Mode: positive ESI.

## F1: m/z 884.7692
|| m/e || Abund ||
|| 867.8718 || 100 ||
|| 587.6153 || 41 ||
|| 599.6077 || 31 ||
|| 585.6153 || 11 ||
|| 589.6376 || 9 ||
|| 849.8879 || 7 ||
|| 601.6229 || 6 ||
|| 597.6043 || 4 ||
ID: Best ion formula, uncertain: C56H102NO6+. Some main peaks are unassigned, so the spectrum may be mixed. It comes off at 27.1 min.

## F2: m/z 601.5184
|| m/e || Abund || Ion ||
|| 601.5191 || 100 || precursor ||
|| 95.0854 || 40 || C7H11+ ||
|| 109.1012 || 27 || C8H13+ ||
|| 121.1013 || 21 || C9H13+ ||
|| 135.1170 || 20 || C10H15+ ||
|| 263.2374 || 18 || C18H31O+ ||
|| 123.1170 || 16 || C9H15+ ||
|| 265.2530 || 15 || C18H33O+ ||
|| 149.1327 || 12 || C11H17+ ||
|| 97.1010 || 12 || C7H13+ ||
|| 93.0697 || 10 || C7H9+ ||
|| 107.0855 || 9 || C8H11+ ||
|| 137.1328 || 8 || C10H17+ ||
|| 163.1484 || 7 || C12H19+ ||
ID: C39H69O4+; most likely C39H70O5 as [M+H-H2O]+. No structure assigned. It comes off at 27.3 min.

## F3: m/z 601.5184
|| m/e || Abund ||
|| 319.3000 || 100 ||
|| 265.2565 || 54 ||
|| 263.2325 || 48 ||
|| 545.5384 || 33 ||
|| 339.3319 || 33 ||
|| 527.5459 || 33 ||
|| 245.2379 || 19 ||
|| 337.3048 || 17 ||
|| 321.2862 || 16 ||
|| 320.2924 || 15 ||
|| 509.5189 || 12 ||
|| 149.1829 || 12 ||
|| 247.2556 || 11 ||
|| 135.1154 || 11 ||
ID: Best ion formula, uncertain: C39H69O4+. It comes off at 27.3 min.

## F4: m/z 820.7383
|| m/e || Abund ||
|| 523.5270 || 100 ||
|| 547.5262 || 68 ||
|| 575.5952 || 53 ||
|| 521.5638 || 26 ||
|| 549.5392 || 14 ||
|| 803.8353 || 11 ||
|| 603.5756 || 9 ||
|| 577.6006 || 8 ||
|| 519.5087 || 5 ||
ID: Composition C51H98NO6+; not identified further. A better scan would help confirm this. It comes off at 27.3 min.

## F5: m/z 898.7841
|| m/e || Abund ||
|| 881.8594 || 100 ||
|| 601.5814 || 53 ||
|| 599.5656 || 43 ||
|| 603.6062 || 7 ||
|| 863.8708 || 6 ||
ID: Best ion formula, uncertain: C57H104NO6+. Some main peaks are unassigned, so the spectrum may be mixed. It comes off at 27.4 min.

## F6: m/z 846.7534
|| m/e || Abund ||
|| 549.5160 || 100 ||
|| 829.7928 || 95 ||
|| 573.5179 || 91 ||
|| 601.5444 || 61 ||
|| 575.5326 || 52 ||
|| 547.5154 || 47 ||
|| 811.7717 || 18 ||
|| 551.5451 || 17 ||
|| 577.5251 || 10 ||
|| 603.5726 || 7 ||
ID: Best ion formula, uncertain: C53H100NO6+. It comes off at 27.4 min.

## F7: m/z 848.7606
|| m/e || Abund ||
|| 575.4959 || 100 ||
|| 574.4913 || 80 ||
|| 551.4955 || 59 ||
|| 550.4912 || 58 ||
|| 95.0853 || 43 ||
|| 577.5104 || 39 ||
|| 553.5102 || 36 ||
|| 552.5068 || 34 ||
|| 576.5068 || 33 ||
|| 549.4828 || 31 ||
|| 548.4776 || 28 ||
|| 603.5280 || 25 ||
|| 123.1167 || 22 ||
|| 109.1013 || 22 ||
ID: Composition C53H100NO6+; not identified further. What was isolated is the M+2 isotope of that ion. It comes off at 27.4 min.

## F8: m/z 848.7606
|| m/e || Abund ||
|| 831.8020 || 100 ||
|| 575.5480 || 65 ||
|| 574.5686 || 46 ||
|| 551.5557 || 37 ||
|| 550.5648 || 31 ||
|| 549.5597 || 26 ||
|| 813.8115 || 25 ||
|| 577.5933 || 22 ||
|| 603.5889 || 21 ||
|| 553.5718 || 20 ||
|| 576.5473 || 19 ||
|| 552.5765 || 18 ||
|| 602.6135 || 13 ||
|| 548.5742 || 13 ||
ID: Composition C53H100NO6+; not identified further. What was isolated is the M+2 isotope of that ion. It comes off at 27.4 min.

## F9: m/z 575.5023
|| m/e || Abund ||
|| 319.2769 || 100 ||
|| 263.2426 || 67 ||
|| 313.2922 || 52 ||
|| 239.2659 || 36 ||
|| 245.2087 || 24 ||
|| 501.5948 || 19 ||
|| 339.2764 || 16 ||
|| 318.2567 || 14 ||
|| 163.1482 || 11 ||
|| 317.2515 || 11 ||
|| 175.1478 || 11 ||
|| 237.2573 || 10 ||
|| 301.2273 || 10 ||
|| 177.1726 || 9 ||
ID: Best ion formula, uncertain: C37H67O4+. It comes off at 27.4 min.

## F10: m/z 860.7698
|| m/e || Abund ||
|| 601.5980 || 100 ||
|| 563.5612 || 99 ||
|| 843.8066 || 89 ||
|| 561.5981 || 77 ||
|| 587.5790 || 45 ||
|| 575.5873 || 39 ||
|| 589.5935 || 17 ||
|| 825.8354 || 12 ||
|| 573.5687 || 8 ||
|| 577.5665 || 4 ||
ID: Composition C54H102NO6+; not identified further. A better scan would help confirm this. It comes off at 27.5 min.

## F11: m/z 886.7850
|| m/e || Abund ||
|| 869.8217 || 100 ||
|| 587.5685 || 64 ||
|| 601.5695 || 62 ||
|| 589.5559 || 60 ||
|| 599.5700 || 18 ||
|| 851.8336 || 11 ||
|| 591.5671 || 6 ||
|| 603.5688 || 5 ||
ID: Best ion formula, uncertain: C56H104NO6+. It comes off at 27.5 min.

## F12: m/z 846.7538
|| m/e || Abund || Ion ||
|| 551.5613 || 100 ||  ||
|| 573.5471 || 75 || C35H73O5+ ||
|| 829.8120 || 62 ||  ||
|| 549.5540 || 25 ||  ||
|| 577.5942 || 22 || C39H77O2+ ||
|| 811.8181 || 19 ||  ||
|| 575.5858 || 18 ||  ||
|| 523.5281 || 17 ||  ||
|| 547.5527 || 11 ||  ||
|| 601.5860 || 6 ||  ||
|| 261.2473 || 6 ||  ||
|| 603.6230 || 5 ||  ||
|| 313.2753 || 5 || C19H37O3+ ||
|| 605.6151 || 4 ||  ||
ID: Best ion formula, uncertain: C53H100NO6+. It comes off at 27.5 min.

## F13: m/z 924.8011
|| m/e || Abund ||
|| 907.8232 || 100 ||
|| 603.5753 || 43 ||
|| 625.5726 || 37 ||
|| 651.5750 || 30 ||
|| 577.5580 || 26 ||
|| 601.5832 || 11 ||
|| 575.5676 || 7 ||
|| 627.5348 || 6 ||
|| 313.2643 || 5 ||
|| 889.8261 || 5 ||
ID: Composition C59H106NO6+; not identified further. A better scan would help confirm this. It comes off at 27.6 min.

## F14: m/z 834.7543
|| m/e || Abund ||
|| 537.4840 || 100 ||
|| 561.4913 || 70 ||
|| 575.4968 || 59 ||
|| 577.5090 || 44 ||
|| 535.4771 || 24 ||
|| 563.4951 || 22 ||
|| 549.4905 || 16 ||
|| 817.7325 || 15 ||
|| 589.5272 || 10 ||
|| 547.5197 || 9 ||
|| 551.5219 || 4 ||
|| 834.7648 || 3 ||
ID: Composition C52H100NO6+; not identified further. A better scan would help confirm this. It comes off at 27.6 min.

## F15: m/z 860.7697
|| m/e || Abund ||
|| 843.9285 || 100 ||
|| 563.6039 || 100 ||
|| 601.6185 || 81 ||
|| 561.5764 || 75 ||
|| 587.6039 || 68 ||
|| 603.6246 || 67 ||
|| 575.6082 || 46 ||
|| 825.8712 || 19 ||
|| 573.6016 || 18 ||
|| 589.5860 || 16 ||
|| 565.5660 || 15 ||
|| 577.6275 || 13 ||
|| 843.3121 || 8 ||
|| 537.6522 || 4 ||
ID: Best ion formula, uncertain: C54H102NO6+. It comes off at 27.6 min.

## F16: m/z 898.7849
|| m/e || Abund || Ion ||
|| 577.5529 || 100 || C38H73O3+ ||
|| 881.7972 || 57 ||  ||
|| 625.5398 || 20 || C38H73O6+ ||
|| 599.5422 || 15 || C40H71O3+ ||
|| 287.2498 || 6 ||  ||
|| 575.5406 || 6 || C38H71O3+ ||
|| 863.7819 || 3 ||  ||
ID: Best ion formula, uncertain: C57H104NO6+. It comes off at 27.7 min.

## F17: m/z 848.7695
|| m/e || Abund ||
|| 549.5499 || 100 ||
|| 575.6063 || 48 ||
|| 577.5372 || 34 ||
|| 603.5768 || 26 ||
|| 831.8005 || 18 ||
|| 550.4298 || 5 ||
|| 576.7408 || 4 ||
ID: Best ion formula, uncertain: C53H102NO6+. It comes off at 27.7 min.

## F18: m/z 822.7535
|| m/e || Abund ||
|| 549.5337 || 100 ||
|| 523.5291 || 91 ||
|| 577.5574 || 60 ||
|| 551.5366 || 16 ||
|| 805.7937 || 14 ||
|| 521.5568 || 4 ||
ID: Best ion formula, uncertain: C51H100NO6+. A better scan would help confirm this. It comes off at 27.7 min.

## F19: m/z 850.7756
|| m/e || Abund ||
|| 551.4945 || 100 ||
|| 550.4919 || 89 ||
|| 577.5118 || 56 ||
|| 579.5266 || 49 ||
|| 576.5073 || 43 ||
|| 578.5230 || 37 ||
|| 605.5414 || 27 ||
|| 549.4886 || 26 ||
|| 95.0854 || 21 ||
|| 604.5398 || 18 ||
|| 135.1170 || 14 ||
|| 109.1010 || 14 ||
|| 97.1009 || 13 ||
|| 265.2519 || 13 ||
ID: Best ion formula, uncertain: C53H102NO6+. What was isolated is the M+2 isotope of that ion. It comes off at 27.7 min.

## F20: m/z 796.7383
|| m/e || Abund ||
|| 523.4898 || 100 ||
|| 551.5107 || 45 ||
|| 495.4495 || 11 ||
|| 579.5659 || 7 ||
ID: Best ion formula, uncertain: C49H98NO6+. It comes off at 27.7 min.

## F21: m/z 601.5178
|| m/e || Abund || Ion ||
|| 601.5190 || 100 || precursor ||
|| 95.0853 || 34 || C7H11+ ||
|| 109.1011 || 24 || C8H13+ ||
|| 135.1169 || 20 || C10H15+ ||
|| 121.1012 || 19 || C9H13+ ||
|| 263.2371 || 18 || C18H31O+ ||
|| 123.1168 || 15 || C9H15+ ||
|| 265.2527 || 14 || C18H33O+ ||
|| 97.1009 || 12 || C7H13+ ||
|| 149.1326 || 12 || C11H17+ ||
|| 107.0854 || 9 || C8H11+ ||
|| 93.0697 || 9 || C7H9+ ||
|| 137.1326 || 8 || C10H17+ ||
|| 247.2421 || 7 || C18H31+ ||
ID: C39H69O4+; most likely C39H70O5 as [M+H-H2O]+. No structure assigned. It comes off at 27.8 min.

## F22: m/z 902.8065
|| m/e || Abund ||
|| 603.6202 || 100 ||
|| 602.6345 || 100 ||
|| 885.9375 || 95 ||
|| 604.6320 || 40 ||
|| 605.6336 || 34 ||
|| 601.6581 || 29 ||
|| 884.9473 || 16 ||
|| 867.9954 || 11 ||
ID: Best ion formula, uncertain: C57H106NO6+. What was isolated is the M+2 isotope of that ion. It comes off at 27.8 min.

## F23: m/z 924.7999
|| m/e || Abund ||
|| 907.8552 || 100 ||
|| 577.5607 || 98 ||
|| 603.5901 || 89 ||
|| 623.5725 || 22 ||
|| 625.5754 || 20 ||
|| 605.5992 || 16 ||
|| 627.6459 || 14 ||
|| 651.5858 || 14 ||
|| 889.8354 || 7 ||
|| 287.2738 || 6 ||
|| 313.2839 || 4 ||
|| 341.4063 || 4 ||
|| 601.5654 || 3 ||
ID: Best ion formula, uncertain: C59H106NO6+. It comes off at 27.8 min.

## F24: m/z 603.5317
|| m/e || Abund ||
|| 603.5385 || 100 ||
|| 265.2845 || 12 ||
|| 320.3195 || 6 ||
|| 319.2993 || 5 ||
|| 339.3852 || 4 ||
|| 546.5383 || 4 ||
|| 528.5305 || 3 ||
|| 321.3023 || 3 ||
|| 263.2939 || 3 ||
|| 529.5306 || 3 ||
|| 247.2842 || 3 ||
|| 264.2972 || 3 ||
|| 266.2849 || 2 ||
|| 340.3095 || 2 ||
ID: Composition C39H71O4+; not identified further. A better scan would help confirm this. It comes off at 27.8 min.

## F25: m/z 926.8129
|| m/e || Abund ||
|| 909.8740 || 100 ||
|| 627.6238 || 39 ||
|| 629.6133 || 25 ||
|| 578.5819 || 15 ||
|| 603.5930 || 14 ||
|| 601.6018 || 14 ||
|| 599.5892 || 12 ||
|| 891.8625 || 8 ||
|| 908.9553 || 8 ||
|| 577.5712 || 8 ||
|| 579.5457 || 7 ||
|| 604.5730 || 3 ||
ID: Best ion formula, uncertain: C59H108NO6+. A better scan would help confirm this. It comes off at 27.8 min.

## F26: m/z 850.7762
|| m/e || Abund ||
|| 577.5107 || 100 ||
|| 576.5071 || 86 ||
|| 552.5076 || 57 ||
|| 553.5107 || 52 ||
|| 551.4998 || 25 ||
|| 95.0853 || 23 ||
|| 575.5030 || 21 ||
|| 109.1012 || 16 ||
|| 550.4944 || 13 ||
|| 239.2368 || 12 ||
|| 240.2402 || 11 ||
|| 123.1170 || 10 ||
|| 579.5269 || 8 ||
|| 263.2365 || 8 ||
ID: Composition C53H102NO6+; not identified further. What was isolated is the M+2 isotope of that ion. It comes off at 27.9 min.

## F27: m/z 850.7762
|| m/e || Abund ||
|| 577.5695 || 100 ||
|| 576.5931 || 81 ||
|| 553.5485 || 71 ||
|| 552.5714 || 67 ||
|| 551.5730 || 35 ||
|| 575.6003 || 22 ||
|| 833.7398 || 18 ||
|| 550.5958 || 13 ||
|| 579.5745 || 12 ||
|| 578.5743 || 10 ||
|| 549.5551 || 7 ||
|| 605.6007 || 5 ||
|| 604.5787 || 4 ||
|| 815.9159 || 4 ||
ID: Best ion formula, uncertain: C53H102NO6+. What was isolated is the M+2 isotope of that ion. It comes off at 27.9 min.

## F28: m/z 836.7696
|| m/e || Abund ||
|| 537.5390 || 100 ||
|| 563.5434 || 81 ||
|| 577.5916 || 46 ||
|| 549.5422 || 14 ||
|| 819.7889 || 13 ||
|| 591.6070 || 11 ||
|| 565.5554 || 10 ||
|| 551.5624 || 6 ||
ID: Best ion formula, uncertain: C52H102NO6+. It comes off at 27.9 min.

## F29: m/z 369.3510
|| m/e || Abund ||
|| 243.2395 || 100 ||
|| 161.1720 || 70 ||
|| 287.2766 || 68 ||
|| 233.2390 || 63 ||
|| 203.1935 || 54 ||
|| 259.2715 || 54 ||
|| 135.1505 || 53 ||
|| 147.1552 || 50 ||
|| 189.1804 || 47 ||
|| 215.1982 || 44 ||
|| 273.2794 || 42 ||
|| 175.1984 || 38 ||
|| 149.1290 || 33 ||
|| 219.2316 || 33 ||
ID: Best ion formula, uncertain: C27H45+. A better scan would help confirm this. Some main peaks are unassigned, so the spectrum may be mixed. It comes off at 27.9 min.

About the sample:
MS platform: LTQ Velos ETD
Method: LC-MS/MS lipidomics positive mode
Run type: pooled QC
Data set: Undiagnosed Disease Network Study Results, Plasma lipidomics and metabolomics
